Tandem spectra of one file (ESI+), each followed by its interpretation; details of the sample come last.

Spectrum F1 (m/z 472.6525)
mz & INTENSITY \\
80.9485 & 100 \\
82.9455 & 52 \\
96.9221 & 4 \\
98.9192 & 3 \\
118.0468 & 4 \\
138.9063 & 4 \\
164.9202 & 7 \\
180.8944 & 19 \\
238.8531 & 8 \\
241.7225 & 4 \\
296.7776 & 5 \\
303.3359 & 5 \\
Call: Reads as inorganic or metal-containing ion. Estimated probability 0.80. RT 43 s.

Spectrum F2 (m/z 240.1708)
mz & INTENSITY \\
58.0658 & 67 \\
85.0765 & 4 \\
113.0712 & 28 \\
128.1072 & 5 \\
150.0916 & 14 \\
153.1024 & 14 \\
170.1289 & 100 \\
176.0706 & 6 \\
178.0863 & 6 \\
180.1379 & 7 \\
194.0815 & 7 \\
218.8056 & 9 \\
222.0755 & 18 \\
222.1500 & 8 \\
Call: Small ions: 170.1289 C8H16N3O+, 153.1024 C8H13N2O+, 150.0916 C9H12NO+, 113.0712 C5H9N2O+. No formula scored well. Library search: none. RT 83 s.

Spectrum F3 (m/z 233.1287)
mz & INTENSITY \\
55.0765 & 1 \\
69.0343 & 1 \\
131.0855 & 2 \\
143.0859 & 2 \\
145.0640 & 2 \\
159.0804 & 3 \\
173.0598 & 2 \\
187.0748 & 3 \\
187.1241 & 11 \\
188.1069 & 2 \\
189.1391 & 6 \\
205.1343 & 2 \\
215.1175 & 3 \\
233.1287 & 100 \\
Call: Ion C13H17N2O2+, likely [M+H]+ of C13H16N2O2; structure open. Estimated probability 0.73. RT 93 s.
Peaks: 233.1287 precursor; 205.1343 C12H17N2O+ (loss of CO); 189.1391 C12H17N2+ (loss of CO2); 188.1069 C12H14NO+ (loss of CH3NO); 187.1241 C12H15N2+ (loss of CH2O2); 173.0598 C11H9O2+ (loss of C2H8N2); 159.0804 C11H11O+ (loss of C2H6N2O); 143.0859 C11H11+ (loss of C2H6N2O2); 131.0855 C10H11+; 69.0343 C4H5O+
Chance of each structure for C13H16N2O2 [M+H]+: Pirmagrel, O=C(O)CCCCCc1cccc2cncn12 (0.14); not listed (0.86)

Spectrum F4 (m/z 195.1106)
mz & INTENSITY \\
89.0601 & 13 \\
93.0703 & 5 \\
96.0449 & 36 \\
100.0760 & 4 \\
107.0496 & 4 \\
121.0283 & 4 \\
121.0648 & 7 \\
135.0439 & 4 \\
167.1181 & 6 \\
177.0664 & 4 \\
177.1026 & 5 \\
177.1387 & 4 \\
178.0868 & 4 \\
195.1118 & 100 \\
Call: Small ions: 100.0760 C5H10NO+, 89.0601 C4H9O2+. Possible markers: 89.0601 (polyethylene glycol unit). Candidate ion formulas, none certain: C8H16N2NaO2+ 0.08. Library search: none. RT 94 s.

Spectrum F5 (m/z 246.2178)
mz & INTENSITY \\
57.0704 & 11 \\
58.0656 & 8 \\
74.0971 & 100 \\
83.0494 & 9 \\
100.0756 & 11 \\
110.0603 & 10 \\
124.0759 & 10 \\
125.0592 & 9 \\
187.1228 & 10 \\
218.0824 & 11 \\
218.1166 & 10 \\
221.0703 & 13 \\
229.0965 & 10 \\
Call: Small ions: 100.0756 C5H10NO+, 74.0971 C4H12N+, 58.0656 C3H8N+, 57.0704 C4H9+. Candidate ion formulas, none certain: C12H28N3O2+ 0.33. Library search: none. RT 95 s.

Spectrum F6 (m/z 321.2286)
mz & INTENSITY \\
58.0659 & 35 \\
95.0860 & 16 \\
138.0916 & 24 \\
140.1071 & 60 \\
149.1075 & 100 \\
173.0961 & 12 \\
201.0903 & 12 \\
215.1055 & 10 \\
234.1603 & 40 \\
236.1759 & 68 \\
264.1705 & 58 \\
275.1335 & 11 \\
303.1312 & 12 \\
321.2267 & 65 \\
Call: Candidate ion formulas, none certain: C17H29N4O2+ 0.85. Assuming C17H29N4O2+: assigned ions: 264.1705 C14H22N3O2+, 236.1759 C13H22N3O+, 234.1603 C13H20N3O+, 173.0961 C12H13O+, 149.1075 C9H13N2+, 140.1071 C8H14NO+, 138.0916 C8H12NO+, 95.0860 C7H11+, 58.0659 C3H8N+. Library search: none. RT 181 s.

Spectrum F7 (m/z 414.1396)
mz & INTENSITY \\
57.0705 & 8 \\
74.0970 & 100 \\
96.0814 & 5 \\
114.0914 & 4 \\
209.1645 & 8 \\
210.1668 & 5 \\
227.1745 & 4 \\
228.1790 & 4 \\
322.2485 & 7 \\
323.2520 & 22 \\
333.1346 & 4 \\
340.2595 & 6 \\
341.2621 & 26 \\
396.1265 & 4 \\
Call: Small ions: 74.0970 C4H12N+, 57.0705 C4H9+. No formula scored well. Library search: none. RT 184 s.

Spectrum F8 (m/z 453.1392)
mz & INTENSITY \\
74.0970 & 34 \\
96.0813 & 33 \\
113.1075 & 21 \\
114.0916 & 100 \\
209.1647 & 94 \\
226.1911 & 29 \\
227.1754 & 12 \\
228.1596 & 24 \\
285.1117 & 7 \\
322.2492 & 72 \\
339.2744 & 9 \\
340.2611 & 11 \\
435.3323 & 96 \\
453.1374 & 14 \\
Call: Small ions: 114.0916 C6H12NO+, 113.1075 C6H13N2+, 96.0813 C6H10N+, 74.0970 C4H12N+. No formula scored well. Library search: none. RT 226 s.

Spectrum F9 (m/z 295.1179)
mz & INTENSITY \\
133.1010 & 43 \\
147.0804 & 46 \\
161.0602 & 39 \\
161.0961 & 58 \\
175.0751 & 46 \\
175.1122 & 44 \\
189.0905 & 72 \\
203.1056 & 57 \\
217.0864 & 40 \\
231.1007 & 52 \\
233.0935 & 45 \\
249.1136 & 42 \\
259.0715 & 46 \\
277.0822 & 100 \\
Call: Ion C15H19O6+, likely [M+H]+ of C15H18O6; structure open. Estimated probability 0.95. RT 227 s.
Peaks: 249.1136 C14H17O4+ (loss of CH2O2); 217.0864 C13H13O3+ (loss of C2H6O3); 175.1122 C12H15O+; 175.0751 C11H11O2+; 161.0961 C11H13O+; 161.0602 C10H9O2+; 147.0804 C10H11O+; 133.1010 C10H13+

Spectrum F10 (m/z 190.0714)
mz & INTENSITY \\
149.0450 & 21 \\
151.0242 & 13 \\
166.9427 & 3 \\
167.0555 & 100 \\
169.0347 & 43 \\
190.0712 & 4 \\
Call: Reads as siloxane background ion. Estimated probability 0.95. RT 232 s.

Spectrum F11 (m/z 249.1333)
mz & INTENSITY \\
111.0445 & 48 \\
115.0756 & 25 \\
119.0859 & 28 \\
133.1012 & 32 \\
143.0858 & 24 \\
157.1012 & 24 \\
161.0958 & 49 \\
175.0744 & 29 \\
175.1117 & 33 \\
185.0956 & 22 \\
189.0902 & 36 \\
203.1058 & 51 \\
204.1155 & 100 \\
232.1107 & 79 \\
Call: Tentative composition C11H21O6+. The call may need more than this one scan. RT 241 s.

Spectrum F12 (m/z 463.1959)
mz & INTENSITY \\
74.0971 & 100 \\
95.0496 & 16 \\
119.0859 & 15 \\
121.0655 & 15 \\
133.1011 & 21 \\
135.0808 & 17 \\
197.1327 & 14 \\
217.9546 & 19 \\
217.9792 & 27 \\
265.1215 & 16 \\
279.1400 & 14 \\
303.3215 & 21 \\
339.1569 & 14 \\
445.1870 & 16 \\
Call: Tentative composition C24H31O9+. This scan alone may not settle the call. RT 319 s.

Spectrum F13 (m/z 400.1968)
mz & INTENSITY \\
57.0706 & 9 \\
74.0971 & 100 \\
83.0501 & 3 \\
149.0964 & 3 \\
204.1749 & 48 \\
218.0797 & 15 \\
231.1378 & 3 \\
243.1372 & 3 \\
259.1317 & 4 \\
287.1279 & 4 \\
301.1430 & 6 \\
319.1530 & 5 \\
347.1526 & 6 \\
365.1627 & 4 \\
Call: Tentative composition C19H30NO8+. Estimated probability 0.76. RT 321 s.
Peaks: 204.1749 C14H22N+; 57.0706 C4H9+

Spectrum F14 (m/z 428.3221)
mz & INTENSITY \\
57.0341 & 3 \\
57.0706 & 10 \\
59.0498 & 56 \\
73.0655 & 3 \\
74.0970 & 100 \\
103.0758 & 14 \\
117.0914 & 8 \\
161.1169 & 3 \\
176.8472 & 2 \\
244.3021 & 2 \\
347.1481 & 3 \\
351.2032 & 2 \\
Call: Tentative composition C20H46NO8+. Estimated probability 0.75. RT 340 s.
Peaks: 117.0914 C6H13O2+; 103.0758 C5H11O2+; 59.0498 C3H7O+; 57.0706 C4H9+

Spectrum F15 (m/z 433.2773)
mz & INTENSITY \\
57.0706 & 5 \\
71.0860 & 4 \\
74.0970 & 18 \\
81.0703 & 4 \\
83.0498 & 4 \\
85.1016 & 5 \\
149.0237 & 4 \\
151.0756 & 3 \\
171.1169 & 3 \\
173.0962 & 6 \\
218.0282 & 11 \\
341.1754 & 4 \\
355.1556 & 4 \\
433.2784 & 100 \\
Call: Tentative composition C20H42NaO8+. This ion alone may not settle the call. RT 342 s.

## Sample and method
Source given for the study: environmental samples
Acquired on: Q Exactive HF
Preparation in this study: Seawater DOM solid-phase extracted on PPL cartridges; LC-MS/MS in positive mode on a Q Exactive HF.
Method: LC-MS/MS positive mode, Q Exactive HF
Extract: PPL solid-phase extraction
Setting: ocean cast 12
Material: seawater dissolved organic matter
Title: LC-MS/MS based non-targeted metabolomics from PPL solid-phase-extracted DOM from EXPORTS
